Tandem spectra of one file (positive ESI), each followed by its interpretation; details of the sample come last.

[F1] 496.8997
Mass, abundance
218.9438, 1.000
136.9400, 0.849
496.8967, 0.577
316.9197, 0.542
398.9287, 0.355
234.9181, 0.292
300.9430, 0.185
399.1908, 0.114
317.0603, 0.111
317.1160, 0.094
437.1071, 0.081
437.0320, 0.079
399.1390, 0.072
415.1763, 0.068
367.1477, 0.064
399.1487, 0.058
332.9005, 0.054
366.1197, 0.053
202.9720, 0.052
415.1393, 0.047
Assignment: Likely inorganic or metal-containing ion. RT = 29 s

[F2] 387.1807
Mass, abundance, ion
387.1824, 1.000, C22H27O6+ (precursor)
105.0707, 0.754, C8H9+
121.0641, 0.105, C8H9O+
267.1217, 0.044, C14H19O5+ (loss of C8H8O)
Assignment: Likely formula C22H26O6 ([M+H]+, ion C22H27O6+). RT = 31 s.
Chance of each structure for C22H26O6 [M+H]+: Cc1ccc(C2OC3COC(c4ccc(C)cc4)OC3C(C(O)CO)O2)cc1: 0.51 | Cc1ccc(C2OCC(C3OC(c4ccc(C)cc4)OC3C(O)CO)O2)cc1: 0.05 | Cc1ccc(C2OCC(C(O)C(O)C3COC(c4ccc(C)cc4)O3)O2)cc1: 0.04 | something else: 0.40

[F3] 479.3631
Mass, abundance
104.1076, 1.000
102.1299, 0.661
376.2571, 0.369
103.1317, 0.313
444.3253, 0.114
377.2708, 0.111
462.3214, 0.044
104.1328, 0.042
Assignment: Mass differences fit H2O + NH3 to 444.3253. By mass alone: 104.1076 C5H14NO+. Often a marker: 104.1076 (choline); isomers are possible. No confident formula. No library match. RT = 36 s

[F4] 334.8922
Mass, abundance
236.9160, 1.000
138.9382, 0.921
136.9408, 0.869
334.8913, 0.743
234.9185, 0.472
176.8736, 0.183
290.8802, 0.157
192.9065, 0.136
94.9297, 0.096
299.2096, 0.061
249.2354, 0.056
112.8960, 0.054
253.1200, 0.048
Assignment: Likely inorganic or metal-containing ion. RT = 28 s

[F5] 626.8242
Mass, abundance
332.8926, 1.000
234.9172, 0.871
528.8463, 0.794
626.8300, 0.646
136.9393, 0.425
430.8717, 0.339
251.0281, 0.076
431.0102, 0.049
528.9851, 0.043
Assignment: Likely inorganic or metal-containing ion. RT = 27 s

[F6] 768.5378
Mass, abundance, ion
376.2596, 1.000, C21H34N3O3+
393.2863, 0.959, C21H37N4O3+
768.5394, 0.263, C42H70N7O6+ (precursor)
751.5131, 0.228, C42H67N6O6+ (loss of NH3)
Assignment: [2M+NH4]+ of C21H33N3O3; best candidate, uncertain: CC(C)(C)C(=O)Nc1cc(NC(=O)C(C)(C)C)cc(NC(=O)C(C)(C)C)c1. This ion alone may not settle the call. RT = 35 s

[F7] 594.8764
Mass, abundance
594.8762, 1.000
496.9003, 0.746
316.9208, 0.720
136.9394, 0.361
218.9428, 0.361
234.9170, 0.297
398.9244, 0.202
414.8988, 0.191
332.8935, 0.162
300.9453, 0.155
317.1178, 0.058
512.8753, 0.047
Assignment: Likely inorganic or metal-containing ion. RT = 27 s

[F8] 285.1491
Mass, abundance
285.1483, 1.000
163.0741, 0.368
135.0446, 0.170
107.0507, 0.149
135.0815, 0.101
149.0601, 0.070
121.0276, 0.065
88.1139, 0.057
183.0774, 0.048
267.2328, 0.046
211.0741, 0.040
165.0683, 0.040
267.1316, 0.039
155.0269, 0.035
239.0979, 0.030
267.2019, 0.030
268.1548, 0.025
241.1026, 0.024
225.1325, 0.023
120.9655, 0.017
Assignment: Ion formula probably C18H21O3+. This scan alone may not settle the call. RT = 51 s

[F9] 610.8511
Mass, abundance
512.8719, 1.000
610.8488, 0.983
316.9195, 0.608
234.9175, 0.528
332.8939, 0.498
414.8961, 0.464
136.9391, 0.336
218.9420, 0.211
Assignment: Likely inorganic or metal-containing ion. RT = 27 s

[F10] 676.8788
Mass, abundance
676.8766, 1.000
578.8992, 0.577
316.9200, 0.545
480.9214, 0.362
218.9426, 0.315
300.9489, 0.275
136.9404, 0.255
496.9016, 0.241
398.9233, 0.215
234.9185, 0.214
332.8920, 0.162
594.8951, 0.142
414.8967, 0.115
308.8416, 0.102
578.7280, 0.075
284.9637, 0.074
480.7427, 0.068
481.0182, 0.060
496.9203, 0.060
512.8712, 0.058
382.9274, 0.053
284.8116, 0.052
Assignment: Likely inorganic or metal-containing ion. RT = 27 s

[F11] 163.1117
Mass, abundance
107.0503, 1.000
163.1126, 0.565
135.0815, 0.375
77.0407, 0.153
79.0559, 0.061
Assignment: Ion formula C11H15O+; adduct and structure open. This scan alone may not settle the call. RT = 33 s

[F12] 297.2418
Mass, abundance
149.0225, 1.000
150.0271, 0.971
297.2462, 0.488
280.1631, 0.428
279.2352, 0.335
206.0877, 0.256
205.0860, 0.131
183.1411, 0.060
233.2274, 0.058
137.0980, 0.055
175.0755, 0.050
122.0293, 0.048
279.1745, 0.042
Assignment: Ion formula probably C18H33O3+. This ion alone may not settle the call. RT = 51 s

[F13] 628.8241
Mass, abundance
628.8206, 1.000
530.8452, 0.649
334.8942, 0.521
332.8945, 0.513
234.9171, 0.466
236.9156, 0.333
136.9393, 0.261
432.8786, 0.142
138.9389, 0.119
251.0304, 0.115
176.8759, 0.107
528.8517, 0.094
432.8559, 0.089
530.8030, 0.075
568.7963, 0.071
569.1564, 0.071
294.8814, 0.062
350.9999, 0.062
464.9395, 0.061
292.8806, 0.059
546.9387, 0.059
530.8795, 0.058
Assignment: Likely inorganic or metal-containing ion. RT = 27 s

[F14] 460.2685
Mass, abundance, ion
460.2699, 1.000, C26H38NO6+ (precursor)
415.2119, 0.453, C24H31O6+ (loss of C2H7N)
119.0856, 0.271, C9H11+
348.2860, 0.140, 
135.0801, 0.073, C9H11O+
281.1385, 0.057, C15H21O5+ (loss of C11H17NO)
140.1435, 0.034, C9H18N+
321.2757, 0.028, 
209.1538, 0.025, C13H21O2+
443.2057, 0.019, 
347.2900, 0.019, 
Assignment: Ion formula probably C26H38NO6+. RT = 45 s

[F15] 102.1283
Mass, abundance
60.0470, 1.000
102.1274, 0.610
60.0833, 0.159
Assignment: Ion formula probably C6H16N+. RT = 51 s

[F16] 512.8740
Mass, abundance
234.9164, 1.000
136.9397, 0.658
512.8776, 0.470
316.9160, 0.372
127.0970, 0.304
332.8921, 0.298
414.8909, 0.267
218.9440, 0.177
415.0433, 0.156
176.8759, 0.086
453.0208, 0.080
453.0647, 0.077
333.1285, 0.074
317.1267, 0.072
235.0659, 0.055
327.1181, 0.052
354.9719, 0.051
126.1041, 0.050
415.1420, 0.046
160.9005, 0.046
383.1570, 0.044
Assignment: Likely inorganic or metal-containing ion. RT = 30 s

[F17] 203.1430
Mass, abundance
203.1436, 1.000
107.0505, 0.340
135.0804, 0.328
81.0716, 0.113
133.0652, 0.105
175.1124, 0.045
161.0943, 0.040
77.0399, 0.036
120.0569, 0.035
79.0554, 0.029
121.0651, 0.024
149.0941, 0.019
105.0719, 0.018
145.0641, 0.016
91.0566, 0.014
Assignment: Ion formula C14H19O+; adduct and structure open. This scan alone may not settle the call. RT = 48 s

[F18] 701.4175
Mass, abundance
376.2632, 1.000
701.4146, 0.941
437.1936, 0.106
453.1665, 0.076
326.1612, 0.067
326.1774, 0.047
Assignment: No confident formula. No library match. RT = 40 s

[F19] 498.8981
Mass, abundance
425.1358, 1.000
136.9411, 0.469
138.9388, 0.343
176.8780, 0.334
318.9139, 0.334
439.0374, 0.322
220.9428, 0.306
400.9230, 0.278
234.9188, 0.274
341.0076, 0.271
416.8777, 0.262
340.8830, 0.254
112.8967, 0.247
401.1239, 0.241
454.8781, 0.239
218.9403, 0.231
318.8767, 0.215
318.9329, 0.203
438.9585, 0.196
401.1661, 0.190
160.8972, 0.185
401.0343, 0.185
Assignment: Likely inorganic or metal-containing ion. RT = 30 s

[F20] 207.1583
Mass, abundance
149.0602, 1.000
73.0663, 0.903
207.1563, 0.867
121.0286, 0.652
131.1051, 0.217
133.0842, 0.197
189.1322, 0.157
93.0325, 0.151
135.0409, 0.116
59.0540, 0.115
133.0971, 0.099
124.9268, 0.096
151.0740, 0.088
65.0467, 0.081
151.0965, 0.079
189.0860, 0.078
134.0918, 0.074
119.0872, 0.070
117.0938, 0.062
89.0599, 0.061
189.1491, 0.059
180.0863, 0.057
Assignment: By mass alone: 133.0971 C5H13N2O2+, 89.0599 C4H9O2+. No confident formula. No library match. RT = 30 s

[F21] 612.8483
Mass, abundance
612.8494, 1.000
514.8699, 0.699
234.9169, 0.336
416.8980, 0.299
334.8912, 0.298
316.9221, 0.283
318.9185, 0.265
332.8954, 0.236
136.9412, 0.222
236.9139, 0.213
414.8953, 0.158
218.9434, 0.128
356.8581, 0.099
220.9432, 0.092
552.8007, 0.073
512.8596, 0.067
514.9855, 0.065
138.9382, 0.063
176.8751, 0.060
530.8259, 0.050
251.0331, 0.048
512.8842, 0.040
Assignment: Likely inorganic or metal-containing ion. RT = 27 s

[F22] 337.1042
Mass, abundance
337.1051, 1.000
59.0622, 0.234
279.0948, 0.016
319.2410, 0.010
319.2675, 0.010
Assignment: Ion formula C18H18NaO5+; adduct and structure open. This ion alone may not settle the call. RT = 43 s

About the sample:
Organism or sample type: Mus musculus
Study design: Male C57BL6 mice were fed control or high-fat diet, some given streptozotocin, and some switched back from high-fat to control chow (diet reversal). Plasma, sciatic nerve and dorsal root ganglia were collected at 16 or 24 weeks of age to study effects on neuropathy by lipidomics.
Material: dorsal root ganglia
Strain: C57BL/6
Time: 16 weeks of age
Treatment: high-fat diet plus streptozotocin
Study: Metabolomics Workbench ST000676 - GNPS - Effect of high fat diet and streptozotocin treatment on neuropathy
